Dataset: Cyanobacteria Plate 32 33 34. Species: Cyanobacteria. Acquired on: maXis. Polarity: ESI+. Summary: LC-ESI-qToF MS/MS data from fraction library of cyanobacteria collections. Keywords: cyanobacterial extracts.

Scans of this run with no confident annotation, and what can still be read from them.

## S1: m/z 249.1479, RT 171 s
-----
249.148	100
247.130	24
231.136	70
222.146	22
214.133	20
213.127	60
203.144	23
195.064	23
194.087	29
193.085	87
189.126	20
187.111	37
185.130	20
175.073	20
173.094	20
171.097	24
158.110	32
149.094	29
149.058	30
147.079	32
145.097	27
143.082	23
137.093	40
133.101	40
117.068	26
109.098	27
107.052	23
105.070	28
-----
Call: The ion is C15H21O3+. Much of the strong signal is not assigned to this ion.

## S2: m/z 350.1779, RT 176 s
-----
350.177	68 "precursor"
334.170	7
333.170	18
332.168	100 "C19H26NO2S+ (loss of H2O)"
251.110	3
217.122	3
191.089	3
189.089	3
185.096	3
166.068	6 "C9H12NS+ (loss of C10H16O3)"
157.100	9 "C12H13+ (loss of C7H15NO3S)"
153.060	4
152.052	16 "C8H10NS+ (loss of C11H18O3)"
151.055	3
147.079	3
145.100	4
141.062	4
140.053	8 "C7H10NS+"
131.084	4
129.069	6
126.035	3
117.070	3
115.053	3
113.041	3
107.050	3
105.068	3
99.013	4
97.010	3
-----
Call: C19H28NO3S+; most likely C19H27NO3S as [M+H]+. No structure assigned. Estimated probability 0.71.

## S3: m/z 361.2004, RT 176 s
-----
361.200	36 "precursor"
359.226	14
343.188	57
303.161	18 "C18H23O4+ (loss of C3H6O)"
301.177	14
287.127	13 "C17H19O4+ (loss of C4H10O)"
285.148	24 "C18H21O3+ (loss of C3H8O2)"
255.121	23
191.069	41
187.075	16 "C12H11O2+ (loss of C9H18O3)"
175.106	13
173.095	17
168.136	14
165.089	18
163.111	14 "C11H15O+ (loss of C10H14O4)"
163.074	39 "C10H11O2+ (loss of C11H18O3)"
161.097	14 "C11H13O+"
159.081	18 "C11H11O+"
151.073	16
149.095	33 "C10H13O+"
137.094	16
135.079	18 "C9H11O+"
133.064	16 "C9H9O+"
121.100	15 "C9H13+"
119.084	17
109.100	100 "C8H13+"
107.083	16
95.085	15 "C7H11+"
-----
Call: C21H29O5+; most likely C21H28O5 as [M+H]+. No structure assigned. Estimated probability 0.71.
Possible structures for C21H28O5 [M+H]+ (probability): Cinerin ii, CC=CCC1=C(C)C(OC(=O)C2C(C=C(C)C(=O)OC)C2(C)C)CC1=O (0.14); CC1=C2CC3(C)OC2(CC1=O)C1(C)OC1CC(=O)C(C(C)(C)C)CC3=O (0.05); none of these (0.81)

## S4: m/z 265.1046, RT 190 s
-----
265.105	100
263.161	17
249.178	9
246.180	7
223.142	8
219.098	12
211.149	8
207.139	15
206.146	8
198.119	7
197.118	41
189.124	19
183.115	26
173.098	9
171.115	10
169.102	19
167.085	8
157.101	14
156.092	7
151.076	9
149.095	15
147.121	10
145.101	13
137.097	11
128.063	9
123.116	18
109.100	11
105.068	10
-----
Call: Neutral losses: CH2O2 to 219.098. By mass alone: 137.097 C9H13O+. Formula: undetermined. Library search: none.

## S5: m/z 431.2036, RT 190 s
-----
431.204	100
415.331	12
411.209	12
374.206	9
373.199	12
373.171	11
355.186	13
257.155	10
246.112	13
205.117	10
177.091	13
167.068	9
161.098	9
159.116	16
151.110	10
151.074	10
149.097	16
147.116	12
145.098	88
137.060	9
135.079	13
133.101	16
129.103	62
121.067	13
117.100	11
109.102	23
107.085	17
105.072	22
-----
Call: By mass alone: 149.097 C10H13O+, 147.116 C11H15+, 137.060 C8H9O2+, 129.103 C6H13N2O+, 107.085 C8H11+. Formula: undetermined. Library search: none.

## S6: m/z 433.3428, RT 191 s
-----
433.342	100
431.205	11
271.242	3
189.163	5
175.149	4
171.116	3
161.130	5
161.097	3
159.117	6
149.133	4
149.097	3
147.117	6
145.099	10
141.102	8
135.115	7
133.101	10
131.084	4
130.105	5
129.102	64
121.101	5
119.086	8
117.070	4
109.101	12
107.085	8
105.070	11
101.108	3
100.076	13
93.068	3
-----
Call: By mass alone: 159.117 C12H15+, 149.133 C11H17+, 147.117 C11H15+, 121.101 C9H13+, 119.086 C9H11+, 117.070 C9H9+, 109.101 C8H13+, 105.070 C8H9+. Formula candidates: C26H45N2O3+ 0.46. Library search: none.

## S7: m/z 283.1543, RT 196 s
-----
224.135	22
223.132	100 "C13H19O3+ (loss of C2H4O2)"
206.125	6
205.121	35 "C13H17O2+ (loss of C2H6O3)"
204.134	6
203.104	27
188.051	6
187.110	15
183.114	7
181.122	28 "C11H17O2+ (loss of C4H6O3)"
167.069	6
165.091	9 "C10H13O2+ (loss of C5H10O3)"
159.114	5
150.064	8
149.058	43
145.102	10
143.085	6 "C11H11+ (loss of C4H12O5)"
141.054	23 "C7H9O3+ (loss of C8H14O2)"
139.113	8
139.074	31
133.101	5
125.095	28
125.057	5
123.079	7
121.101	6 "C9H13+ (loss of C6H10O5)"
109.066	5
107.084	8 "C8H11+ (loss of C7H12O5)"
105.070	6 "C8H9+ (loss of C7H14O5)"
-----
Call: C15H23O5+; most likely C15H22O5 as [M+H]+. No structure assigned. A better scan would help confirm this. Estimated probability 0.82.

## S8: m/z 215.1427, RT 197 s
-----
215.143	100 "precursor"
200.121	18
197.133	28 "C15H17+ (loss of H2O)"
187.145	39
182.110	32 "C14H14+•"
173.133	22 "C13H17+ (loss of C2H2O)"
173.094	19
171.117	17 "C13H15+ (loss of C2H4O)"
169.100	16 "C13H13+ (loss of C2H6O)"
167.084	36 "C13H11+ (loss of C2H8O)"
159.080	32 "C11H11O+ (loss of C4H8)"
158.153	15
158.105	28
157.102	44
155.086	27 "C12H11+ (loss of C3H8O)"
145.101	34
143.084	32
142.077	27 "C11H10+•"
141.069	25
133.099	18
131.084	24
130.077	22 "C10H10+•"
129.069	31 "C10H9+ (loss of C5H10O)"
119.085	19 "C9H11+ (loss of C6H8O)"
117.070	19 "C9H9+ (loss of C6H10O)"
115.055	23 "C9H7+ (loss of C6H12O)"
106.071	16
105.069	37 "C8H9+ (loss of C7H10O)"
-----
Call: The ion is C15H19O+. Estimated probability 1.00.
